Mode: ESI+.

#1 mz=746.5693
Abundant (50-100%)	746.5602 [C37H80NO13+ precursor]
Low abundance (0-15%)	730.5433; 729.5308 [C37H77O13+ loss of NH3]; 547.3243 [C24H51O13+]; 315.2915; 283.2605 [C18H35O2+]; 731.5403; 265.1625 [C12H25O6+]; 133.0826; 134.0912; 309.1889 [C14H29O7+]; 271.2642 [C17H35O2+]; 243.1419; 391.2170; 548.3339; 177.1118 [C8H17O4+]; 177.1434; 501.3188 [C23H49O11+]; 743.2234; 131.0733; 389.1121; 413.2088
Call: Ion formula probably C37H80NO13+. This scan alone may not settle the call. Confidence 0.79. Retention 6.7 min.

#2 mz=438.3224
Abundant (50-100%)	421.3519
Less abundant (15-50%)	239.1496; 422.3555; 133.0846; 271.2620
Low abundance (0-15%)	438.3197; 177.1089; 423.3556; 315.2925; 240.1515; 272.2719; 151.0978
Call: Ion formula probably C23H45NNaO5+. Another ion of the same compound would help confirm this. Much of the strong signal is not assigned to this ion. Retention 7.0 min.

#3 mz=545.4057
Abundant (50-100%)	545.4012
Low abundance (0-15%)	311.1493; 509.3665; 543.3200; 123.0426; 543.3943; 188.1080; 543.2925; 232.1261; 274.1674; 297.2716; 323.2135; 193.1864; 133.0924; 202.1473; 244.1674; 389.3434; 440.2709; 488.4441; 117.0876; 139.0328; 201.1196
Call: Ion formula probably C28H58NaO8+. Another ion of the same compound would help confirm this. Retention 7.5 min.

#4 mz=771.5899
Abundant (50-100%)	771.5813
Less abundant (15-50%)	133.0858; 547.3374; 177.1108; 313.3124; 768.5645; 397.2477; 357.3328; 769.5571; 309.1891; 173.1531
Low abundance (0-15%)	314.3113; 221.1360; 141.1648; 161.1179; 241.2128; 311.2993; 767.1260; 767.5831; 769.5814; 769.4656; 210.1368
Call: Ion formula probably C40H83O13+. Another ion of the same compound would help confirm this. Retention 7.9 min.

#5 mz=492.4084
Abundant (50-100%)	143.1061 [C8H15O2+]
Less abundant (15-50%)	125.0952 [C8H13O+]; 455.3737; 107.0872; 215.1806 [C16H23+]; 456.3775 [C30H50NO2+ loss of 2 H2O]; 144.1095; 191.1788 [C14H23+]; 381.3119 [C27H41O+]
Low abundance (0-15%)	147.1145 [C11H15+]; 477.3850; 161.1314 [C12H17+]; 177.1619 [C13H21+]; 126.0964; 313.2761; 131.0884; 171.1185; 135.1167 [C10H15+]; 331.2791 [C19H39O4+]; 257.2238 [C19H29+]; 311.2971; 457.3643 [C30H49O3+ loss of H2O + NH3]
Call: Ion formula probably C30H54NO4+. This scan alone may not settle the call. Confidence 0.64. Retention 7.9 min.

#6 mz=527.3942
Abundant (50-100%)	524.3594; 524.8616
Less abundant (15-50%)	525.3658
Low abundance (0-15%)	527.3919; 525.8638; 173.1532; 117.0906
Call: Ion formula probably C28H56NaO7+. Another ion of the same compound would help confirm this. Much of the strong signal is not assigned to this ion. Retention 8.2 min.

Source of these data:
Source: Homo sapiens
MS platform: maXis
Run details: material: skin swab
Data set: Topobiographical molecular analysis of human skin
